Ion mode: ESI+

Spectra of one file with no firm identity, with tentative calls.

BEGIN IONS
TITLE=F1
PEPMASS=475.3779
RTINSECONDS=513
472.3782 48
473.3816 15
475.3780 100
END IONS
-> Ion formula probably C30H51O4+. A better scan would help confirm this.

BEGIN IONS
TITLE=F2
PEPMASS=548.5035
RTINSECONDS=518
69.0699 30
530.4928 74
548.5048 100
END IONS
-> Ion formula probably C35H66NO3+. Confidence 0.87.
Annotated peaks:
548.5048 = precursor
530.4928 = C35H64NO2+
69.0699 = C5H9+

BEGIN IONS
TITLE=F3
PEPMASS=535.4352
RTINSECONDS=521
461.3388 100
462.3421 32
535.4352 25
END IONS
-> Ion formula C33H59O5+; adduct and structure open. Another ion of the same compound would help confirm this. Some main peaks are unassigned, so the spectrum may be mixed.

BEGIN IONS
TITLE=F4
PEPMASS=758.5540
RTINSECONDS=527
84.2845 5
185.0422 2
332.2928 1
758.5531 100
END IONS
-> Ion formula probably C43H77NNaO8+. Another ion of the same compound would help confirm this.

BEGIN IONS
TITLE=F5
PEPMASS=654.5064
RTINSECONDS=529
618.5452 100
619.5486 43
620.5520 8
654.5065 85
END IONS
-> Ion formula C39H69NNaO5+; adduct and structure open. Another ion of the same compound would help confirm this. Some main peaks are unassigned, so the spectrum may be mixed.

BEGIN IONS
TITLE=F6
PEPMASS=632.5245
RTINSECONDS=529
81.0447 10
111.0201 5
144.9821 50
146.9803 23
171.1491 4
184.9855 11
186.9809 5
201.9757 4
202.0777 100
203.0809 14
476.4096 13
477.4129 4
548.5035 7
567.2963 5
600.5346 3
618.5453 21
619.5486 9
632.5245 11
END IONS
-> Ion formula C39H70NO5+; adduct and structure open. A better scan would help confirm this.

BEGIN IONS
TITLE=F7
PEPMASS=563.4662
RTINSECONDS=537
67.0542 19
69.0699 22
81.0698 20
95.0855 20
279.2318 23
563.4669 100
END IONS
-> Ion formula probably C35H63O5+.
Annotated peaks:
563.4669 = precursor
279.2318 = C18H31O2+
95.0855 = C7H11+
81.0698 = C6H9+
69.0699 = C5H9+
67.0542 = C5H7+

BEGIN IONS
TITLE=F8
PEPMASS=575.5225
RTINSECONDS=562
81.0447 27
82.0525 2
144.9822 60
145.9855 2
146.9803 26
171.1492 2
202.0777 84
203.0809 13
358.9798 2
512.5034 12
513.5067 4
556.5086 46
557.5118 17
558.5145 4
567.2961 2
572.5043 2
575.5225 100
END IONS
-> Ion formula C37H68NO3+; adduct and structure open. What was isolated is the M+1 isotope of that ion.

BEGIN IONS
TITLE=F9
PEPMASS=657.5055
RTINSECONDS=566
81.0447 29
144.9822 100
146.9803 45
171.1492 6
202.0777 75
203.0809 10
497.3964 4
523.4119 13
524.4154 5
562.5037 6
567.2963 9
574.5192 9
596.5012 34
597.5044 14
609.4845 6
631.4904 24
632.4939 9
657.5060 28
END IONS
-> Fragments with one fitting formula: 171.1492 C9H19N2O+, 81.0447 C4H5N2+. No formula scored well. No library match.

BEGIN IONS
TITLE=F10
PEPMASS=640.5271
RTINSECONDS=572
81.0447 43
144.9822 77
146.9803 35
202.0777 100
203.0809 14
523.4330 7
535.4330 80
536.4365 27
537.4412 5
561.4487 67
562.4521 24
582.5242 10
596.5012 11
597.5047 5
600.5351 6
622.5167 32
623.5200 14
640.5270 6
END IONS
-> Neutral losses: H2O to 622.5167. Fragments with one fitting formula: 81.0447 C4H5N2+. No formula scored well. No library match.

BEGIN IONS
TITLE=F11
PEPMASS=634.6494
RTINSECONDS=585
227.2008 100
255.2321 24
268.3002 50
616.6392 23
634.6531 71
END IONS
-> Ion formula probably C42H84NO2+. Confidence 0.85.
Annotated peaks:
634.6531 = precursor
616.6392 = C42H82NO+
268.3002 = C18H38N+
255.2321 = C16H31O2+
227.2008 = C14H27O2+

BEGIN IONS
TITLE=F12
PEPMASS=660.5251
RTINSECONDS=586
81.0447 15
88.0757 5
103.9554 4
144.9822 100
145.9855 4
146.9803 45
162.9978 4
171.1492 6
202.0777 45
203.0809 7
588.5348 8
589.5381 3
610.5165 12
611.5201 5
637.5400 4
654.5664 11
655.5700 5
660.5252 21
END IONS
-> Reads as inorganic or metal-containing ion. Confidence 0.65.

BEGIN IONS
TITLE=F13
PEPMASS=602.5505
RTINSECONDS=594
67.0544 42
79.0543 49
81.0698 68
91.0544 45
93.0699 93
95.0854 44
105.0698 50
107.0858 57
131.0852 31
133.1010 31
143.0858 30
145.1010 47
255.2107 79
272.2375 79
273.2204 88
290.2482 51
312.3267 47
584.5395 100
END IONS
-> Ion formula probably C39H72NO3+. Confidence 0.76.
Annotated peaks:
584.5395 = C39H70NO2+
312.3267 = C20H42NO+
290.2482 = C19H32NO+
273.2204 = C19H29O+
272.2375 = C19H30N+
255.2107 = C19H27+
145.1010 = C11H13+
143.0858 = C11H11+
133.1010 = C10H13+
131.0852 = C10H11+
107.0858 = C8H11+
105.0698 = C8H9+
95.0854 = C7H11+
93.0699 = C7H9+
91.0544 = C7H7+
81.0698 = C6H9+
79.0543 = C6H7+
67.0544 = C5H7+

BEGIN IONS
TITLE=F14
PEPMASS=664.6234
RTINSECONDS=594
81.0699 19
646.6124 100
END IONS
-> Ion C42H82NO4+, likely [M+H]+ of C42H81NO4; structure open. A better scan would help confirm this. Confidence 0.81.
Annotated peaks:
646.6124 = C42H80NO3+
81.0699 = C6H9+

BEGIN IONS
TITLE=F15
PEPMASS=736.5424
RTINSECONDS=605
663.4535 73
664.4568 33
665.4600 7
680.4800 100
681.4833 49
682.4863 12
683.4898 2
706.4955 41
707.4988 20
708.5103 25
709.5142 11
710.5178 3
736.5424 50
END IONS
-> Neutral losses: C2H4 to 708.5103, C4H8 to 680.4800. No formula scored well. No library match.

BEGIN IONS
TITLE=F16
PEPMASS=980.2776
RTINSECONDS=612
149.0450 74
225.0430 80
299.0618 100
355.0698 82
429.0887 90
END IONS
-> Reads as siloxane background ion. Confidence 0.95.

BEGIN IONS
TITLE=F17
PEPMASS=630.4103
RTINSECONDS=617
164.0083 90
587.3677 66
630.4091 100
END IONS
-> Ion C31H62NNaO8P+, likely [M+Na]+ of C31H62NO8P; structure open. A better scan would help confirm this. Confidence 0.91.
Annotated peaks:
630.4091 = precursor
587.3677 = C29H57NaO8P+
164.0083 = C2H8NNaO4P+

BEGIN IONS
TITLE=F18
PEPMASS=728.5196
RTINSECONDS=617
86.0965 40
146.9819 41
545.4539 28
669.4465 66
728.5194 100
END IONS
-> Likely the lipid PC 30:0 (C38H76NO8P, [M+Na]+). Confidence 0.86.
Annotated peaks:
728.5194 = precursor
669.4465 = C35H67NaO8P+
545.4539 = C33H62NaO4+
146.9819 = C2H5NaO4P+
86.0965 = C5H12N+

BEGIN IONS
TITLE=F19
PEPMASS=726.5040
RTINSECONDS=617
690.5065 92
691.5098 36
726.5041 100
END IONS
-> Lipid PC 30:1 (C38H74NO8P, [M+Na]+); chains and positions are not fixed. A better scan would help confirm this. Confidence 0.91.
Annotated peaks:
726.5041 = precursor
690.5065 = C37H73NO8P+

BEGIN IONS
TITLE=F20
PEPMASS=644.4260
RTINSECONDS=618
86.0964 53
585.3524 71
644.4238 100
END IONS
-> Ion C32H64NNaO8P+, likely [M+Na]+ of C32H64NO8P; structure open. Another ion of the same compound would help confirm this. Confidence 0.82.
Annotated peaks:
644.4238 = precursor
585.3524 = C29H55NaO8P+
86.0964 = C5H12N+

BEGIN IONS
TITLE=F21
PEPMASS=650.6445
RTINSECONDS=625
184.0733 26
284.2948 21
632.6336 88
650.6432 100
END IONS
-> Ion C42H84NO3+, likely [M+H]+ of C42H83NO3; structure open. Likely class: Sphingolipids. Confidence 0.82.
Annotated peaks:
650.6432 = precursor
632.6336 = C42H82NO2+
284.2948 = C18H38NO+
